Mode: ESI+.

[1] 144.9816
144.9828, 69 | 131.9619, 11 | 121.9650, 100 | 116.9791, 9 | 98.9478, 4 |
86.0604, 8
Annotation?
Likely inorganic or metal-containing ion. Estimated probability 0.80. Eluted at 817 s.

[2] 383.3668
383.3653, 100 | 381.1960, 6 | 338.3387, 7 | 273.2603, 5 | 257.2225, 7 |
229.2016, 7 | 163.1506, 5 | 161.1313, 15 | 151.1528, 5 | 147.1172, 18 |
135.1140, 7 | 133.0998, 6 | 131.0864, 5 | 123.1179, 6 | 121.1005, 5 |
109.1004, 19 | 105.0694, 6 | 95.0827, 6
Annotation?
Ion formula C28H47+; adduct and structure open. Eluted at 818 s.

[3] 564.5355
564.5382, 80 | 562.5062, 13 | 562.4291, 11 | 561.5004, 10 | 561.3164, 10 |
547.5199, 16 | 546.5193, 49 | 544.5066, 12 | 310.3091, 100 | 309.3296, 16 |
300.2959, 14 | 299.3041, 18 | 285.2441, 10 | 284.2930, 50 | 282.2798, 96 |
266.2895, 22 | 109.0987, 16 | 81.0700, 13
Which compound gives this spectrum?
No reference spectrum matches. No confident formula. Low-mass fragments fit 81.0700 C6H9+. Eluted at 818 s.

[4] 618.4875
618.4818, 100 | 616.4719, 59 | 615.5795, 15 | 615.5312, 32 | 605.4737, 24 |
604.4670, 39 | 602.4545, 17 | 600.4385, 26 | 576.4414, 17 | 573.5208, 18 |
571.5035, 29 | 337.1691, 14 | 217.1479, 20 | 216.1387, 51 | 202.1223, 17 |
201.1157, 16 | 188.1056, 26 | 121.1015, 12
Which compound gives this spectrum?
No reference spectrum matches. No confident formula. Precursor loses C3H6 to 576.4414. Low-mass fragments fit 121.1015 C9H13+. Eluted at 819 s.

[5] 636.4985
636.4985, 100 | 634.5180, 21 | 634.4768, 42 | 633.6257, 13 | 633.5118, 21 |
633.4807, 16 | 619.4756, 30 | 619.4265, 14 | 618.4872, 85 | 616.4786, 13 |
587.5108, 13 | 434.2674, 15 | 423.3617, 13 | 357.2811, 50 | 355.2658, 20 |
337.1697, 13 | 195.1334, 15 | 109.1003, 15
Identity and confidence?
Tentative composition C41H66NO4+. Eluted at 820 s.

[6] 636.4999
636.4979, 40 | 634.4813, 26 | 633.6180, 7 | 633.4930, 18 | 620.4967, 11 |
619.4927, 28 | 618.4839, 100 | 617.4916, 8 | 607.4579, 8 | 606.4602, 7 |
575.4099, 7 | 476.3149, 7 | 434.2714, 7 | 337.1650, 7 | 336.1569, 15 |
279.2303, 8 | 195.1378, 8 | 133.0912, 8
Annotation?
Tentative composition C41H66NO4+. This scan alone may not settle the call. Eluted at 822 s.

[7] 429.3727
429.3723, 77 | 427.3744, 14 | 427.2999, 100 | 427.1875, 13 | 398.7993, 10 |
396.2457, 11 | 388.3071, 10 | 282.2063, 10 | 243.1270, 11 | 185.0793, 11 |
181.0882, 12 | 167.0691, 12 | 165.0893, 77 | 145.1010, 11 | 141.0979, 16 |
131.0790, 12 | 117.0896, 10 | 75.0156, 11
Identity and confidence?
Ion formula C29H49O2+; adduct and structure open. This scan alone may not settle the call. Much of the strong signal is not assigned to this ion. Eluted at 823 s.

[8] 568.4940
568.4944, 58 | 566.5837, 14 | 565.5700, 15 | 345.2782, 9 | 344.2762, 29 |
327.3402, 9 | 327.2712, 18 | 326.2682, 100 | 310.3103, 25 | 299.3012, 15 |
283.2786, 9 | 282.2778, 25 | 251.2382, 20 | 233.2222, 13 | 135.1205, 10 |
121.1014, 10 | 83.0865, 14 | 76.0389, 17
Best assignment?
C34H66NO5+; most likely C34H65NO5 as [M+H]+. No structure assigned. Class: Carboxylic acids and derivatives. This scan alone may not settle the call. Estimated probability 0.92. Eluted at 824 s.
Chance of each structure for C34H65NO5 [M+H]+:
CC(C)CCCCCCCCCCCC(=O)OC(CCCCCCCCCCCC(C)C)CC(=O)NCC(=O)O 0.30
CCCCCCCCCCCCCCC(CC(=O)NCC(=O)O)OC(=O)CCCCCCCCCCCC(C)C 0.06
none of these 0.64

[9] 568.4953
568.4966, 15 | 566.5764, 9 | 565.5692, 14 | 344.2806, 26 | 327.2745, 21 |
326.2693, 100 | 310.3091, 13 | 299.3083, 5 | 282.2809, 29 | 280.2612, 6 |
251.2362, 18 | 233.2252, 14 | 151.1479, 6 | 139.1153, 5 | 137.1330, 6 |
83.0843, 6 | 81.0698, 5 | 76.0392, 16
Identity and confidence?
C34H66NO5+; most likely C34H65NO5 as [M+H]+. No structure assigned. Class: Carboxylic acids and derivatives. Estimated probability 0.93. Eluted at 826 s.
Chance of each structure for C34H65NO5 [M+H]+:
CC(C)CCCCCCCCCCCC(=O)OC(CCCCCCCCCCCC(C)C)CC(=O)NCC(=O)O 0.30
CCCCCCCCCCCCCCC(CC(=O)NCC(=O)O)OC(=O)CCCCCCCCCCCC(C)C 0.07
none of these 0.63

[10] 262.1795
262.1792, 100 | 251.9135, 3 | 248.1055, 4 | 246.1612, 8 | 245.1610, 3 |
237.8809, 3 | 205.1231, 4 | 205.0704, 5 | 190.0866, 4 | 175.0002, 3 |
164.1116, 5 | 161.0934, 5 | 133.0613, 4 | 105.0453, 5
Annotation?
Tentative composition C16H24NO2+. Eluted at 827 s.

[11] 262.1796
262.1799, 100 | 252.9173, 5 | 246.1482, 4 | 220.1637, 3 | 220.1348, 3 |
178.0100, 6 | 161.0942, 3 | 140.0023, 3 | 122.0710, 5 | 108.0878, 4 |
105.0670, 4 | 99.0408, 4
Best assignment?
Tentative composition C16H24NO2+. This scan alone may not settle the call. Eluted at 828 s.

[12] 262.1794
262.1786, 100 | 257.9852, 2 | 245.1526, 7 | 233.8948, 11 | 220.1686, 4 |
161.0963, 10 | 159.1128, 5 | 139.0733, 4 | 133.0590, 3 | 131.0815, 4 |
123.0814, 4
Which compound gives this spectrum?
Tentative composition C16H24NO2+. Eluted at 831 s.

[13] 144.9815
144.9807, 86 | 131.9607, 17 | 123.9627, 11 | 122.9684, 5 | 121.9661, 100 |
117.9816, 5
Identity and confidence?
Likely inorganic or metal-containing ion. Estimated probability 0.80. Eluted at 831 s.

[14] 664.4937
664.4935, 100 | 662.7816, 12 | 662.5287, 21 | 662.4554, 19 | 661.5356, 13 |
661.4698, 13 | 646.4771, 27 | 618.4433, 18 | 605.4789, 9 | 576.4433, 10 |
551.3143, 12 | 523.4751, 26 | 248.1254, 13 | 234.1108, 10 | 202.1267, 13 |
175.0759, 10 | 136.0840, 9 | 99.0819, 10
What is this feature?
Tentative composition C35H71NO8P+. This scan alone may not settle the call. Eluted at 839 s.

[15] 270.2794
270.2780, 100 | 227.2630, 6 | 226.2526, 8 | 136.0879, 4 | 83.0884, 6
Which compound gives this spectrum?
Ion formula C17H36NO+; adduct and structure open. Eluted at 840 s.

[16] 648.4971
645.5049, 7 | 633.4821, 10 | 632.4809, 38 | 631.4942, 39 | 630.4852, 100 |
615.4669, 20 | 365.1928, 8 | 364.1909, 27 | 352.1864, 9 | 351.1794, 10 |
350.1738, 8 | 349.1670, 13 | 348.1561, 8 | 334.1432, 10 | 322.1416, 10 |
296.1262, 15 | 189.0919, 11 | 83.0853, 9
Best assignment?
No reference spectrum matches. No confident formula. Precursor loses H2O to 630.4852. Low-mass fragments fit 83.0853 C6H11+. Eluted at 843 s.

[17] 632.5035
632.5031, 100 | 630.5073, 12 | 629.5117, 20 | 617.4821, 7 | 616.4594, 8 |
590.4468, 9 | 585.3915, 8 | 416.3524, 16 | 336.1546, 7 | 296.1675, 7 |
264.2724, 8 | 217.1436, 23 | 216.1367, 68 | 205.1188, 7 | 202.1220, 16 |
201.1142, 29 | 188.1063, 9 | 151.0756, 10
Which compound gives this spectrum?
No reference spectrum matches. No confident formula. Low-mass fragments fit 151.0756 C9H11O2+. Eluted at 846 s.

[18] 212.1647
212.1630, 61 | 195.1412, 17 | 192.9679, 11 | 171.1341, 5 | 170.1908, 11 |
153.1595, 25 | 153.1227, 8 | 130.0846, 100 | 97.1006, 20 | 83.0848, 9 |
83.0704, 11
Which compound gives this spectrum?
Ion formula C12H22NO2+; adduct and structure open. This scan alone may not settle the call. Eluted at 850 s.

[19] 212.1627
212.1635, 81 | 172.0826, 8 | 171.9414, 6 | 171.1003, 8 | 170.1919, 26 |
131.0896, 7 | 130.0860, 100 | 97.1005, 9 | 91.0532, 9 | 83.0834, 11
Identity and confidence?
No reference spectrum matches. No confident formula. Low-mass fragments fit 130.0860 C6H12NO2+, 97.1005 C7H13+. Eluted at 855 s.

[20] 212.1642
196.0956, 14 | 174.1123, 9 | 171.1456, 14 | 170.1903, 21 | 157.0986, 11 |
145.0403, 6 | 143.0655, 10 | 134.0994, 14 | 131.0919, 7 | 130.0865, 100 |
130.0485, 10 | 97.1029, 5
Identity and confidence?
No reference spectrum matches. No confident formula. Low-mass fragments fit 130.0865 C6H12NO2+. Eluted at 856 s.

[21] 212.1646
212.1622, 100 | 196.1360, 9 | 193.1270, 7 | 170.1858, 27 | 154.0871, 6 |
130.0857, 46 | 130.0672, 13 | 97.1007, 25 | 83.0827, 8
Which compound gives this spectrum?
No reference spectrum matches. No confident formula. Low-mass fragments fit 130.0857 C6H12NO2+, 97.1007 C7H13+. Eluted at 857 s.

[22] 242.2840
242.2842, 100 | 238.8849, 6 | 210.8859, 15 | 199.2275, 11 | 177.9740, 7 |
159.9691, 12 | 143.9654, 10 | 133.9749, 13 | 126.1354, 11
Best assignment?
Tentative composition C16H36N+. Eluted at 858 s.

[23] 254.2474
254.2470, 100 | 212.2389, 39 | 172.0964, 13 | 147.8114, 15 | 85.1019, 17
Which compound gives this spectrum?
Tentative composition C16H32NO+. Eluted at 859 s.

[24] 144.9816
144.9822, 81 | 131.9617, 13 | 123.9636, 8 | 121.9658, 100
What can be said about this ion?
Likely inorganic or metal-containing ion. Estimated probability 0.80. Eluted at 863 s.

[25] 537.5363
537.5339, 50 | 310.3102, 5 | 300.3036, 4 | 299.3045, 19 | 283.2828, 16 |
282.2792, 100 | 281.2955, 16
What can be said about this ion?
Tentatively N-[2-(hexadecanoylamino)ethyl]hexadecanamide, CCCCCCCCCCCCCCCC(=O)NCCNC(=O)CCCCCCCCCCCCCCC or a related isomer (C34H68N2O2, [M+H]+). Class: Fatty Acyls. Estimated probability 0.67. Eluted at 863 s.
Chance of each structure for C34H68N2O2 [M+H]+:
N-[2-(hexadecanoylamino)ethyl]hexadecanamide, CCCCCCCCCCCCCCCC(=O)NCCNC(=O)CCCCCCCCCCCCCCC 0.67
none of these 0.33

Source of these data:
Source: Mus musculus
Acquired on: Bruker impact HD (Q-TOF)
Time: embryonic day 15.5
Title: Maternal and fetal metabolites during MIA (mosue) E15.5
Tags: pregnancy, microbiome, fetomaternal, E15.5
Accession: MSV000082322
